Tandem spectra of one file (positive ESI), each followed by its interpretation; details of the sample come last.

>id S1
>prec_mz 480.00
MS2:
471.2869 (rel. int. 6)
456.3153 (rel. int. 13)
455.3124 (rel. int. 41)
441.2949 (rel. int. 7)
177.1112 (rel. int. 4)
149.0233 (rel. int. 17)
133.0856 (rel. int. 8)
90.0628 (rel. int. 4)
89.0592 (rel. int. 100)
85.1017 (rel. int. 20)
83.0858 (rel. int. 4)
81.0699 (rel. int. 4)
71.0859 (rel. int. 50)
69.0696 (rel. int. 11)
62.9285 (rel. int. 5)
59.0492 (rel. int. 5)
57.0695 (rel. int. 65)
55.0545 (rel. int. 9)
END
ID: By mass alone: 133.0856 C6H13O3+, 85.1017 C6H13+, 71.0859 C5H11+, 69.0696 C5H9+, 59.0492 C3H7O+, 57.0695 C4H9+, 55.0545 C4H7+. Formula: undetermined. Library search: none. RT 799 s.

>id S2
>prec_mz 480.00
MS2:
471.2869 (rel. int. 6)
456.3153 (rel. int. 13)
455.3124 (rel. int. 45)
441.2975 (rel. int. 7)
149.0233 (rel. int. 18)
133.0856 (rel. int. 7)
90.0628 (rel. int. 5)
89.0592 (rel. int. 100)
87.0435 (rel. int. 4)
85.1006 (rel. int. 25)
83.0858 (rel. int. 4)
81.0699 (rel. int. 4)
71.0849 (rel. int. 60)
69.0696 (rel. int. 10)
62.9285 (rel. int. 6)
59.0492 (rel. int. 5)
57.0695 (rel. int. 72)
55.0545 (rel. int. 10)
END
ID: By mass alone: 133.0856 C6H13O3+, 69.0696 C5H9+, 57.0695 C4H9+, 55.0545 C4H7+. Formula: undetermined. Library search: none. RT 800 s.

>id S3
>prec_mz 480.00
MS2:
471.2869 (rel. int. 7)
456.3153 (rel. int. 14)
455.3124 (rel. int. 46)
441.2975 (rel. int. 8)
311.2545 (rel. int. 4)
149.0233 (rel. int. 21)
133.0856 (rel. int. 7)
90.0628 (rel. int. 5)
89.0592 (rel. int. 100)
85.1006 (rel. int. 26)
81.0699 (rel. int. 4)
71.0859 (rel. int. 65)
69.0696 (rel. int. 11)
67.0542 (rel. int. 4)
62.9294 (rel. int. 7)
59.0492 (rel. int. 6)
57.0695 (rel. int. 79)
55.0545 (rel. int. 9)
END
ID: By mass alone: 133.0856 C6H13O3+, 71.0859 C5H11+, 69.0696 C5H9+, 59.0492 C3H7O+, 57.0695 C4H9+, 55.0545 C4H7+. Formula: undetermined. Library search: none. RT 801 s.

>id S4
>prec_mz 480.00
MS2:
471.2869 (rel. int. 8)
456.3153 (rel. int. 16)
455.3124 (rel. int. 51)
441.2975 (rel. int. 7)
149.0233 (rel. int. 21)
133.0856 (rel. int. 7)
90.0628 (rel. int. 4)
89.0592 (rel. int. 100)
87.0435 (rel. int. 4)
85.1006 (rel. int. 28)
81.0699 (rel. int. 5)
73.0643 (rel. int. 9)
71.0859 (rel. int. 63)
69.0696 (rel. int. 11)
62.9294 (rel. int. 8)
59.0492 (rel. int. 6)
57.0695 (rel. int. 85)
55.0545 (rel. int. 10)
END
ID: By mass alone: 133.0856 C6H13O3+, 71.0859 C5H11+, 69.0696 C5H9+, 59.0492 C3H7O+, 57.0695 C4H9+, 55.0545 C4H7+. Formula: undetermined. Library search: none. RT 802 s.

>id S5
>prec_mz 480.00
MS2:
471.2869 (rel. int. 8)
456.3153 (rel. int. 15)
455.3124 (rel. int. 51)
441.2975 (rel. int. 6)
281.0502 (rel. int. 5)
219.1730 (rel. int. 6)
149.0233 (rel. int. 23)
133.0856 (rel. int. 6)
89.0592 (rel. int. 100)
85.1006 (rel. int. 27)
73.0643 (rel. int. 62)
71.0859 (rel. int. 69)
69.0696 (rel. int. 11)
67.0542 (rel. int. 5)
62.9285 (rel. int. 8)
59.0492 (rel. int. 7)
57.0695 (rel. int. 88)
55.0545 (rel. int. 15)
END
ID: By mass alone: 133.0856 C6H13O3+, 71.0859 C5H11+, 69.0696 C5H9+, 59.0492 C3H7O+, 57.0695 C4H9+, 55.0545 C4H7+. Formula: undetermined. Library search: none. RT 803 s.

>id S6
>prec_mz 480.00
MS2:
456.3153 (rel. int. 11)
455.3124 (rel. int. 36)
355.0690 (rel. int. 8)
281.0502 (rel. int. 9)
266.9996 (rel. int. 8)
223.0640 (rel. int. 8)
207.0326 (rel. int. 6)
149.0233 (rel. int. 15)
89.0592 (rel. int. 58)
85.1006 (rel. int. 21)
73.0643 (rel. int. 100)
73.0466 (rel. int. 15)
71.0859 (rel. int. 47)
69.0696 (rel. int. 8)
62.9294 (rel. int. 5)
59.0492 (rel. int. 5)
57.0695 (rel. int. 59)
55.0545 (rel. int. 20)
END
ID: By mass alone: 71.0859 C5H11+, 69.0696 C5H9+, 59.0492 C3H7O+, 57.0695 C4H9+, 55.0545 C4H7+. Formula: undetermined. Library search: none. RT 804 s.

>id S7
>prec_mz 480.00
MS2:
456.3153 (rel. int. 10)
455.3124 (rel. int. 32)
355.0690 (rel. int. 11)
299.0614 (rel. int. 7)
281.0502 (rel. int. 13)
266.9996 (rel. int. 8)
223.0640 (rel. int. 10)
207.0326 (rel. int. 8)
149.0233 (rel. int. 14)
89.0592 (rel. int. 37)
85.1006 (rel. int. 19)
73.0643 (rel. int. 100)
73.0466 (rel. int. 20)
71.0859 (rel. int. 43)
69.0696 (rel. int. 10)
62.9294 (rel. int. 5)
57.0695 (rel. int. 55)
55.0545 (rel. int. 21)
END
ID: By mass alone: 71.0859 C5H11+, 69.0696 C5H9+, 57.0695 C4H9+, 55.0545 C4H7+. Formula: undetermined. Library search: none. RT 805 s.

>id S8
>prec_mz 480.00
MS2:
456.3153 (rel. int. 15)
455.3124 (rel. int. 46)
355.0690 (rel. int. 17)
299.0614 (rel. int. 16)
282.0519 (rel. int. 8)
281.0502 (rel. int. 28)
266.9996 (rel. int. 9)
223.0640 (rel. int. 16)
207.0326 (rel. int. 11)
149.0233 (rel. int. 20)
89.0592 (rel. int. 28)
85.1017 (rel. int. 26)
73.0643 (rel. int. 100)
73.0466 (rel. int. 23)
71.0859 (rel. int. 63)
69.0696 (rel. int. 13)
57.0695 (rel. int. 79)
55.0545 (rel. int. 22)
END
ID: By mass alone: 85.1017 C6H13+, 71.0859 C5H11+, 69.0696 C5H9+, 57.0695 C4H9+, 55.0545 C4H7+. Formula: undetermined. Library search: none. RT 806 s.

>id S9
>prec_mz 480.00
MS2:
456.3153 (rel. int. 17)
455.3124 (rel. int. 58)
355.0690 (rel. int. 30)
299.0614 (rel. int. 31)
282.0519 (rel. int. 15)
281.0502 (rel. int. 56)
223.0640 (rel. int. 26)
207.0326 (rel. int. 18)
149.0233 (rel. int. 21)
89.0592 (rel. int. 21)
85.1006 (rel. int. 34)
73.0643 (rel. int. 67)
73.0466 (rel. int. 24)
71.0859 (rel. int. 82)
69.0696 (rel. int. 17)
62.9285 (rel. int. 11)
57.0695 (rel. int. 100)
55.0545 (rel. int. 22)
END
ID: By mass alone: 71.0859 C5H11+, 69.0696 C5H9+, 57.0695 C4H9+, 55.0545 C4H7+. Formula: undetermined. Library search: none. RT 807 s.

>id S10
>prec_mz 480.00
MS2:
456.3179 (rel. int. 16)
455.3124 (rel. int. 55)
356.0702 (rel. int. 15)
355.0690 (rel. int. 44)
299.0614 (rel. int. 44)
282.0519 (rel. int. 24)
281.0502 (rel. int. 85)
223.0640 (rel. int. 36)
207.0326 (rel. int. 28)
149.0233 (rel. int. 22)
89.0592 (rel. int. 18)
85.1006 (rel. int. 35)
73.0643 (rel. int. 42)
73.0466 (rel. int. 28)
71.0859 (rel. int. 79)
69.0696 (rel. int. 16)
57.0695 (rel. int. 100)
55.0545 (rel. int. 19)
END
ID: By mass alone: 71.0859 C5H11+, 69.0696 C5H9+, 57.0695 C4H9+, 55.0545 C4H7+. Formula: undetermined. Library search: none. RT 808 s.

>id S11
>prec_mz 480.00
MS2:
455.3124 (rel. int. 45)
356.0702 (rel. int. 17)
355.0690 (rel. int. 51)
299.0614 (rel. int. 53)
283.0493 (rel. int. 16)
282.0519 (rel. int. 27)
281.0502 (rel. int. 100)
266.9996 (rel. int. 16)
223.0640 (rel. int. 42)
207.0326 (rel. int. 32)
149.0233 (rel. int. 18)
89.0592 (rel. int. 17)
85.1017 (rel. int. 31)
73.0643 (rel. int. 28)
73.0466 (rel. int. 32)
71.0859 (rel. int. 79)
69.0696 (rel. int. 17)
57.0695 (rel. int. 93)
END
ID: By mass alone: 85.1017 C6H13+, 71.0859 C5H11+, 69.0696 C5H9+, 57.0695 C4H9+. Formula: undetermined. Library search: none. RT 809 s.

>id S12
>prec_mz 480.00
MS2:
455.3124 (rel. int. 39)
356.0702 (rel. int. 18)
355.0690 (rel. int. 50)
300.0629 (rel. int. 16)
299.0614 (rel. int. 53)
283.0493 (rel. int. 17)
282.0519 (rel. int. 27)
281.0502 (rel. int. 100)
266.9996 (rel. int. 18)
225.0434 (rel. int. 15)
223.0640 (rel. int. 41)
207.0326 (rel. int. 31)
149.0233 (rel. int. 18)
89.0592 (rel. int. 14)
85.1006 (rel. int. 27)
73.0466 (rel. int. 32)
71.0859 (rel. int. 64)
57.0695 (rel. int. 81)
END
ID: By mass alone: 71.0859 C5H11+, 57.0695 C4H9+. Formula: undetermined. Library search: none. RT 811 s.

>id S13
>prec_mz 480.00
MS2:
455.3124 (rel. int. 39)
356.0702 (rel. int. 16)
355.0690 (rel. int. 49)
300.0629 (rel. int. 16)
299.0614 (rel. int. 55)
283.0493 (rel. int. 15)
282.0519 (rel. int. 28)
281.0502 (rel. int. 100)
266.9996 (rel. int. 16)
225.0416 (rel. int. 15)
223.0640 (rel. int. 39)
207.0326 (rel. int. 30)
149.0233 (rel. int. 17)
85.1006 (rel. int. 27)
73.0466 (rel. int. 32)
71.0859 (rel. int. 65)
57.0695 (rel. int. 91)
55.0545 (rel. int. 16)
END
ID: By mass alone: 71.0859 C5H11+, 57.0695 C4H9+, 55.0545 C4H7+. Formula: undetermined. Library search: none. RT 812 s.

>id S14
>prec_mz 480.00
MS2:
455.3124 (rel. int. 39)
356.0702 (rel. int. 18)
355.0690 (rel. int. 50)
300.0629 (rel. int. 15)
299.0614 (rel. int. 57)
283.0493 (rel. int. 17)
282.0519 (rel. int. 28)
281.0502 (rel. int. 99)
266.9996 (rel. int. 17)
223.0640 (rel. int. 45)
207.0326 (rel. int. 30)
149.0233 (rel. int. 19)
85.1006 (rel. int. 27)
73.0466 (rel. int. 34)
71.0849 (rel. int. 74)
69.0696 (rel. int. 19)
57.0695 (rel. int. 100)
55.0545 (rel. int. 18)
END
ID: By mass alone: 69.0696 C5H9+, 57.0695 C4H9+, 55.0545 C4H7+. Formula: undetermined. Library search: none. RT 813 s.

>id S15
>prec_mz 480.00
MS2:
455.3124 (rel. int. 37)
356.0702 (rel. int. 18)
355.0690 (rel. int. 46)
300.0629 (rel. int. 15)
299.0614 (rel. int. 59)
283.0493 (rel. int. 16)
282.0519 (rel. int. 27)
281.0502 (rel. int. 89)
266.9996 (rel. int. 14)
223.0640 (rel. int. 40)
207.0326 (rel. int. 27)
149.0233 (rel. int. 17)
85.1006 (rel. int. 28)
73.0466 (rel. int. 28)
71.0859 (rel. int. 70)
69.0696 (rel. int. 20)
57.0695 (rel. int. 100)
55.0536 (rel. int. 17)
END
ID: By mass alone: 71.0859 C5H11+, 69.0696 C5H9+, 57.0695 C4H9+. Formula: undetermined. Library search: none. RT 814 s.

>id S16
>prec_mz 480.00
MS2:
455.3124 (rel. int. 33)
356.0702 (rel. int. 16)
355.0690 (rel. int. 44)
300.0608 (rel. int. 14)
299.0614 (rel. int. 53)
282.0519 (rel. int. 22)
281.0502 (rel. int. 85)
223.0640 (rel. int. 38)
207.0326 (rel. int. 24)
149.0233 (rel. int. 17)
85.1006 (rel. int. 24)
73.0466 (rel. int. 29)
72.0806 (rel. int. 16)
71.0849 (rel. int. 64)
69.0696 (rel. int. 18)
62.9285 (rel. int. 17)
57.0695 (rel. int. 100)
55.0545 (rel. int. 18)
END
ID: By mass alone: 72.0806 C4H10N+, 69.0696 C5H9+, 57.0695 C4H9+, 55.0545 C4H7+. Formula: undetermined. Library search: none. RT 815 s.

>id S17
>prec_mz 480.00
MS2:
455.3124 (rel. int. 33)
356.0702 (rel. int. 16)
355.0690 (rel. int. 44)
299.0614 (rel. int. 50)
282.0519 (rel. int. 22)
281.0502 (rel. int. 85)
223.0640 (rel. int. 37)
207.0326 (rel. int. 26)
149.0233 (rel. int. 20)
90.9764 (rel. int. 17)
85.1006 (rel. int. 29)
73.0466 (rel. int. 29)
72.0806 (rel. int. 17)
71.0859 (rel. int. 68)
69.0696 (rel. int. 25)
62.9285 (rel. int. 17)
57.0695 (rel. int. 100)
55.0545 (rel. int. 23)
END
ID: By mass alone: 72.0806 C4H10N+, 71.0859 C5H11+, 69.0696 C5H9+, 57.0695 C4H9+, 55.0545 C4H7+. Formula: undetermined. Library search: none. RT 816 s.

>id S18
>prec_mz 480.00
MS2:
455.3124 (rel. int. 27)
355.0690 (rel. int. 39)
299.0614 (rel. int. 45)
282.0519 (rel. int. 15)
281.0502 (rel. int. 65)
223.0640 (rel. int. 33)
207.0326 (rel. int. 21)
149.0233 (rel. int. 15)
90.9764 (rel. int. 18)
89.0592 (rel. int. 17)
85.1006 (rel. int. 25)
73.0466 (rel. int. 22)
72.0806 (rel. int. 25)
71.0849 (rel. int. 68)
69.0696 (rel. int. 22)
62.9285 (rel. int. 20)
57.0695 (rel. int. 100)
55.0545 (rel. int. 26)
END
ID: By mass alone: 72.0806 C4H10N+, 69.0696 C5H9+, 57.0695 C4H9+, 55.0545 C4H7+. Formula: undetermined. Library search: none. RT 817 s.

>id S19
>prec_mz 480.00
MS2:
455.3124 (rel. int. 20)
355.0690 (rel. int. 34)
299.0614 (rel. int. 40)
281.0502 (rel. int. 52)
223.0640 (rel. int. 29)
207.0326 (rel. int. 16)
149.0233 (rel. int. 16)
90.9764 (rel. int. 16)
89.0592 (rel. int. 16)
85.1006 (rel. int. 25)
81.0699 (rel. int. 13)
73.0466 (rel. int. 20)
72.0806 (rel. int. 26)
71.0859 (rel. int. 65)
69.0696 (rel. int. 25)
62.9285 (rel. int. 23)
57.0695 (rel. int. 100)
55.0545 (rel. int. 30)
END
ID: By mass alone: 81.0699 C6H9+, 72.0806 C4H10N+, 71.0859 C5H11+, 69.0696 C5H9+, 57.0695 C4H9+, 55.0545 C4H7+. Formula: undetermined. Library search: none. RT 818 s.

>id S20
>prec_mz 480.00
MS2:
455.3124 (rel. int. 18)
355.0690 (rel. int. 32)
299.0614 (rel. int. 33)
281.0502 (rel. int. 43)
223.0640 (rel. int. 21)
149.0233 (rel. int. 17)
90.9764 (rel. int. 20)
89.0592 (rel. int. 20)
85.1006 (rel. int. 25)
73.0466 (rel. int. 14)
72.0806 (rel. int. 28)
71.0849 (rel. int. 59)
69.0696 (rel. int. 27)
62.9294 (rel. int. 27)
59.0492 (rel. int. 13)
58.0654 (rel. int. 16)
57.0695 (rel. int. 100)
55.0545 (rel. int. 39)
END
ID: By mass alone: 72.0806 C4H10N+, 69.0696 C5H9+, 59.0492 C3H7O+, 58.0654 C3H8N+, 57.0695 C4H9+, 55.0545 C4H7+. Formula: undetermined. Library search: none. RT 819 s.

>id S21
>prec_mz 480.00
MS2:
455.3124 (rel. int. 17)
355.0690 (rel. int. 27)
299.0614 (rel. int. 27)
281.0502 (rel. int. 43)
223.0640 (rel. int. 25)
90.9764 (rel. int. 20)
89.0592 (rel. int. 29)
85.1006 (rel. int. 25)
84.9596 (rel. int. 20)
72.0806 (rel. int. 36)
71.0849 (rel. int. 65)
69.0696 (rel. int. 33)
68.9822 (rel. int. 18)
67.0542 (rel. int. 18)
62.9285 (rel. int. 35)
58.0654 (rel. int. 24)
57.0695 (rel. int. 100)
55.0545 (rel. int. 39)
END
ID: By mass alone: 72.0806 C4H10N+, 69.0696 C5H9+, 67.0542 C5H7+, 58.0654 C3H8N+, 57.0695 C4H9+, 55.0545 C4H7+. Formula: undetermined. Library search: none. RT 820 s.

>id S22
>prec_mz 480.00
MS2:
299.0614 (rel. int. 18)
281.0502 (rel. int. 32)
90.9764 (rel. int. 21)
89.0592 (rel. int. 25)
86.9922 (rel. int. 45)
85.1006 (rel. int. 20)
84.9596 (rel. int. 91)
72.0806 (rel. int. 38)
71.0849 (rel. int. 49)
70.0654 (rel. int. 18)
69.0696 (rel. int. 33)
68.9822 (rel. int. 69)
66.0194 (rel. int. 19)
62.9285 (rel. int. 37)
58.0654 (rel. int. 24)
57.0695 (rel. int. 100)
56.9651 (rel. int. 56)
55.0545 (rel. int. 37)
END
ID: By mass alone: 72.0806 C4H10N+, 70.0654 C4H8N+, 69.0696 C5H9+, 58.0654 C3H8N+, 57.0695 C4H9+, 55.0545 C4H7+. Often a marker: 70.0654 (proline immonium); isomers are possible. Formula: undetermined. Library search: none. RT 821 s.

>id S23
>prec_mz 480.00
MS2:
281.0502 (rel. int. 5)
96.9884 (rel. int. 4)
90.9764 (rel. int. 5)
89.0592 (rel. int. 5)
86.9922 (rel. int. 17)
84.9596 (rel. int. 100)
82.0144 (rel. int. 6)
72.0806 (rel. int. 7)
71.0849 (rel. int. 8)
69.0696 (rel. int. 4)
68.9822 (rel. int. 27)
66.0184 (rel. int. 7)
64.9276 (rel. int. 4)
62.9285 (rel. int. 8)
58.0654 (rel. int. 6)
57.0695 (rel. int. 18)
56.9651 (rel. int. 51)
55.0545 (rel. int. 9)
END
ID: By mass alone: 72.0806 C4H10N+, 58.0654 C3H8N+, 57.0695 C4H9+, 55.0545 C4H7+. Formula: undetermined. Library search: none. RT 822 s.

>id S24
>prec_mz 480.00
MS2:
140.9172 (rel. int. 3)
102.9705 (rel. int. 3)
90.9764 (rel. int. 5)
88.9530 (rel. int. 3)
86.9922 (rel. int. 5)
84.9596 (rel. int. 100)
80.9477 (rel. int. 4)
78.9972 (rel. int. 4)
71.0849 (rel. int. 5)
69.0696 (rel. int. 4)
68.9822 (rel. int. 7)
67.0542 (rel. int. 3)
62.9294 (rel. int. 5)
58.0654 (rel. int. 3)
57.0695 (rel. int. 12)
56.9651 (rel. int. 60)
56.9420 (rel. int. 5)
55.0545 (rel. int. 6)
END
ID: By mass alone: 57.0695 C4H9+, 55.0545 C4H7+. Formula: undetermined. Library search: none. RT 833 s.

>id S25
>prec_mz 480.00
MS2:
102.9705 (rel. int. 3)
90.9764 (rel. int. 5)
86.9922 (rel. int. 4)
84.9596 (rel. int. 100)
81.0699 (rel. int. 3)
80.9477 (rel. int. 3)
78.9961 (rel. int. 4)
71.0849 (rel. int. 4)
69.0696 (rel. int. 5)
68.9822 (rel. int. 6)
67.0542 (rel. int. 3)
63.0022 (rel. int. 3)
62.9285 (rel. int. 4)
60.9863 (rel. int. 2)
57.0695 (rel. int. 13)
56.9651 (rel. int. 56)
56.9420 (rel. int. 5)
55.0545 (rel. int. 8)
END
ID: By mass alone: 69.0696 C5H9+, 57.0695 C4H9+, 55.0545 C4H7+. Formula: undetermined. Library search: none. RT 834 s.

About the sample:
Species named by the depositors: Water
Preparation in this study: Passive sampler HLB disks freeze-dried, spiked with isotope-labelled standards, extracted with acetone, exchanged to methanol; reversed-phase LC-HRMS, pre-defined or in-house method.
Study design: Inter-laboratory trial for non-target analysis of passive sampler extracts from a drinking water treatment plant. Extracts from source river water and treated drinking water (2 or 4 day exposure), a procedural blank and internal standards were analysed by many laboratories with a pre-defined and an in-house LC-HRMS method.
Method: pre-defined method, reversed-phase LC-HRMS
Material: drinking water passive sampler extract
Keywords: Network
